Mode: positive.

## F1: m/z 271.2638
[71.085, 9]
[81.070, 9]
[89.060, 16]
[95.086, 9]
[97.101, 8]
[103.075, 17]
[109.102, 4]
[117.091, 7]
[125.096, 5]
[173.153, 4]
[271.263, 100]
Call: Likely formula C17H34O2 ([M+H]+, ion C17H35O2+). Class: Fatty Acyls. RT = 17.6 min.
Ranked candidates for C17H34O2 [M+H]+: FA 17:0, CCCCCCCCCCCCCCCCC(=O)O (0.21) | Ethyl pentadecanoate, CCCCCCCCCCCCCCC(=O)OCC (0.08) | something else (0.71)

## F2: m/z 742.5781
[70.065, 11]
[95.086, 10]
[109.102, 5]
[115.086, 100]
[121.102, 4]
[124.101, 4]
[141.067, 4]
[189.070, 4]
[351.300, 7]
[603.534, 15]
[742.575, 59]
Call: Small ions: 115.086 C5H11N2O+, 95.086 C7H11+, 70.065 C4H8N+. RT = 17.8 min

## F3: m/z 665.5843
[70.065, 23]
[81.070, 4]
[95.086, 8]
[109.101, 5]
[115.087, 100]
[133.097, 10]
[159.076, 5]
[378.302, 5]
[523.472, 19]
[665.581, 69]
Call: Fragments: 115.087 C5H11N2O+, 70.065 C4H8N+. [M+H]+ of C40H76N2O5; a weak lead is CCCCCCCCCC=CCCCCCCCCCC(=O)OC(CCCCCC)CCCCCCC(=O)NC(CCCN)C(=O)O or something close to it. Class: Carboxylic acids and derivatives. RT = 18.0 min

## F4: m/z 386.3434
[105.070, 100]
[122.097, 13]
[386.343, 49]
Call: Fragment formulas: 122.097 C8H12N+, 105.070 C8H9+. Tentatively the lipid FA 18:1 amide of phenethylamine (C26H43NO, [M+H]+). RT = 18.3 min

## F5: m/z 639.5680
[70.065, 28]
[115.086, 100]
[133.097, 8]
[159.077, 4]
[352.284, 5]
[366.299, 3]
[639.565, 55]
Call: Main product ions: 352.284 C21H38NO3+, 159.077 C6H11N2O3+, 133.097 C5H13N2O2+, 115.086 C5H11N2O+, 70.065 C4H8N+. Likely formula C38H74N2O5 ([M+H]+, ion C38H75N2O5+). Class: Carboxylic acids and derivatives. RT = 18.4 min.
Ranked candidates for C38H74N2O5 [M+H]+: CCCCCCCCCCCCCCCCC(=O)OC(CCCCCCCCCCCCC)CC(=O)NC(CCCN)C(=O)O (in silico) (0.08) | CCCCCCCCCCCCCCCCC(=O)OC(CCCCCCCC)CCCCCCC(=O)NC(CCCN)C(=O)O (0.03) | CC(C)CCCCCCCCCCCCCC(=O)OC(CCCCCCCCCCC(C)C)CC(=O)NC(CCCN)C(=O)O (in silico) (0.03) | something else (0.86)

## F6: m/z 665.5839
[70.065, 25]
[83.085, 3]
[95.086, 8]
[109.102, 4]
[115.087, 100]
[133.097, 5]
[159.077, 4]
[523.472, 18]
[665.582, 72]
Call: Assigned ions: 115.087 C5H11N2O+, 70.065 C4H8N+. [M+H]+ of C40H76N2O5; a weak lead is CCCCCCCCCC=CCCCCCCCCCC(=O)OC(CCCCCC)CCCCCCC(=O)NC(CCCN)C(=O)O or something close to it. Class: Carboxylic acids and derivatives. RT = 18.5 min

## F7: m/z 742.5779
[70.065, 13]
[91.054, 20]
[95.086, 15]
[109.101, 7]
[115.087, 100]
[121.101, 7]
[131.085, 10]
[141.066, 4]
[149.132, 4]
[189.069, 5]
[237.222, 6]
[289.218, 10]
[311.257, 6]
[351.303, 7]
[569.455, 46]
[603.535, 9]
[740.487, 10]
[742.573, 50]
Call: Small ions: 131.085 C10H11+, 115.087 C5H11N2O+, 95.086 C7H11+, 91.054 C7H7+, 70.065 C4H8N+. Possible markers: 91.054 (benzyl or tropylium). RT = 18.7 min

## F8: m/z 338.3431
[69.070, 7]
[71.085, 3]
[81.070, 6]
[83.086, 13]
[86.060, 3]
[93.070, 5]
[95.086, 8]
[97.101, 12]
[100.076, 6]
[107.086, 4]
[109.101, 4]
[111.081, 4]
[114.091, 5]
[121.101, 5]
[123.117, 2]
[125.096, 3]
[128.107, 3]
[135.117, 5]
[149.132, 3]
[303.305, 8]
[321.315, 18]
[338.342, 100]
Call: Neutral losses: NH3 to 321.315, H2O + NH3 to 303.305. Fragment formulas: 321.315 C22H41O+, 97.101 C7H13+, 95.086 C7H11+, 83.086 C6H11+. Likely formula C22H43NO ([M+H]+, ion C22H44NO+). Class: Fatty Acyls. RT = 18.8 min

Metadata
Organism or sample type: Vibrio
Acquired on: impact II
Preparation in this study: Cultures on agar or in broth extracted with 2:2:1 MeOH:EtOAc:H2O, wet or lyophilized; LC-MS/MS on a Bruker impact II QTOF.
Strain: Cn26-H1
Medium: agar
Extract: Lyophilized
Title: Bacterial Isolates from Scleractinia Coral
